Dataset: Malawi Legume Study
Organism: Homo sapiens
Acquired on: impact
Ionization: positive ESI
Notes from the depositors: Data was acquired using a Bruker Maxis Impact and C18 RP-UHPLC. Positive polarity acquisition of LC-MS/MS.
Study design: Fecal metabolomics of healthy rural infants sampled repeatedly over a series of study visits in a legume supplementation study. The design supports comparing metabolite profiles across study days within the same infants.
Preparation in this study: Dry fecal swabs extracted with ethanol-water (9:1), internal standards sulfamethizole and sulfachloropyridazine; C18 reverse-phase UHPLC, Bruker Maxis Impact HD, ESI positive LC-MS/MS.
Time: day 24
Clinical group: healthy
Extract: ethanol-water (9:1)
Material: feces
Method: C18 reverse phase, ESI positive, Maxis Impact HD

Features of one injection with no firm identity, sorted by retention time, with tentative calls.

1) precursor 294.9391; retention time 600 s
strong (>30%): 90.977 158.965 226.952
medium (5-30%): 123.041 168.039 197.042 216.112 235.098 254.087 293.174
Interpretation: Reads as salt cluster ion (C4O4F6Na3+). Estimated probability 0.97.

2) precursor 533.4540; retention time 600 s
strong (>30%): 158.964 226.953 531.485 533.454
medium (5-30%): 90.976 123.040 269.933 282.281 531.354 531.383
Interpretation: Ion formula C32H62NaO4+; adduct and structure open. Another ion of the same compound would help confirm this. Some main peaks are unassigned, so the spectrum may be mixed.

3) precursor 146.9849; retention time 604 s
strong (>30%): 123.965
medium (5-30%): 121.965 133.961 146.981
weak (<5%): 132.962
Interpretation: Likely inorganic or metal-containing ion. Estimated probability 0.80.

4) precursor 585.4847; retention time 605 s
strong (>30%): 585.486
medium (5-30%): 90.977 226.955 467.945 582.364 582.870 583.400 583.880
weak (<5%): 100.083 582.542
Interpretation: Ion formula probably C36H66NaO4+. A better scan would help confirm this.

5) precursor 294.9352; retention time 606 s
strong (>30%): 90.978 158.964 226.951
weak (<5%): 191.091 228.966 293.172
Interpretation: Likely inorganic or metal-containing ion. Estimated probability 0.80.

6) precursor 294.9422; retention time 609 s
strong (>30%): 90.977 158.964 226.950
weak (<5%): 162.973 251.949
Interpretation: Likely inorganic or metal-containing ion. Estimated probability 0.80.

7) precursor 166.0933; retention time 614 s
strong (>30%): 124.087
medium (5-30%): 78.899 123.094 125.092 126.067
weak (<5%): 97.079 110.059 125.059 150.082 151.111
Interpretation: Ion formula probably C10H13O2+. What was isolated is the M+1 isotope of that ion.

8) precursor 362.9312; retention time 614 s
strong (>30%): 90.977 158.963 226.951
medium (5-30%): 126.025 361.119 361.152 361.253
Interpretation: Reads as salt cluster ion (C2H9O10SNa6+). Estimated probability 0.97.

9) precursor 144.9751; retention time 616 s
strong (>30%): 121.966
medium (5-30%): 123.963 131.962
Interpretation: Likely inorganic or metal-containing ion. Estimated probability 0.80.

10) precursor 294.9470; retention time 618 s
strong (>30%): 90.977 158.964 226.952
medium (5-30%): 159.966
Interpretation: Likely inorganic or metal-containing ion. Estimated probability 0.80.

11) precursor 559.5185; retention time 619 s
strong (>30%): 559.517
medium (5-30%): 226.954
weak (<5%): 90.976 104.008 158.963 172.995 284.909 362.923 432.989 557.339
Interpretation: Ion formula probably C34H68N2NaO2+. Another ion of the same compound would help confirm this.

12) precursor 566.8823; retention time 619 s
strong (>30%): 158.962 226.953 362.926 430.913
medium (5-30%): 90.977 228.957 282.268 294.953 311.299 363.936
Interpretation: Likely inorganic or metal-containing ion. A better scan would help confirm this. Estimated probability 0.68.

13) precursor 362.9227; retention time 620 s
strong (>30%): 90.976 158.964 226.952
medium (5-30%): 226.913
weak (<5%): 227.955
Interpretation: Likely inorganic or metal-containing ion. Estimated probability 0.80.

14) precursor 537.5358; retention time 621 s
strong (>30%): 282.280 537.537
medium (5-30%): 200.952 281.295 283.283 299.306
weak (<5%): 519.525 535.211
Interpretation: [M+H]+ of C34H68N2O2; a weak lead is N-[2-(hexadecanoylamino)ethyl]hexadecanamide, CCCCCCCCCCCCCCCC(=O)NCCNC(=O)CCCCCCCCCCCCCCC or something close to it. A better scan would help confirm this. Estimated probability 0.59.
Ranked candidates for C34H68N2O2 [M+H]+: N-[2-(hexadecanoylamino)ethyl]hexadecanamide, CCCCCCCCCCCCCCCC(=O)NCCNC(=O)CCCCCCCCCCCCCCC 59%; other 41%
Peak formulas, by exact mass: 537.537 C34H69N2O2+ precursor; 519.525 C34H67N2O+; 299.306 C18H39N2O+; 282.280 C18H36NO+; 281.295 C18H37N2+

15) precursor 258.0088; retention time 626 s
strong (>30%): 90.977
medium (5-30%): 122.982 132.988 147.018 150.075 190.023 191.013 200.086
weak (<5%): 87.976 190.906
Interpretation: Likely inorganic or metal-containing ion. A better scan would help confirm this. Estimated probability 0.73.

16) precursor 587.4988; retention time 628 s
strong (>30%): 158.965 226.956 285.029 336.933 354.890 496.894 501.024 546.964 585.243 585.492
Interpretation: Ion formula probably C36H68NaO4+. Another ion of the same compound would help confirm this.

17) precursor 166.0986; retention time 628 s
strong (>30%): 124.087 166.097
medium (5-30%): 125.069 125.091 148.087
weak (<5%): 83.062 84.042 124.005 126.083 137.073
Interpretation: Likely formula C8H11N3O ([M+H]+, ion C8H12N3O+). A better scan would help confirm this. Estimated probability 0.77.
Ranked candidates for C8H11N3O [M+H]+: N-(2,5-dimethylpyrimidin-4-yl)acetamide, CC(=O)Nc1nc(C)ncc1C (in silico) 7%; CC(=O)Nc1cnc(C)nc1C (in silico) 3%; CC(=O)Nc1nc(C)cnc1C (in silico) 3%; other 87%
Peak formulas, by exact mass: 166.097 C8H12N3O+ precursor; 148.087 C8H10N3+; 124.087 C6H10N3+

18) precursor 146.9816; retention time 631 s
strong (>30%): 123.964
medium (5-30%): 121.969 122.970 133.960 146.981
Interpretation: Likely inorganic or metal-containing ion. Estimated probability 0.80.
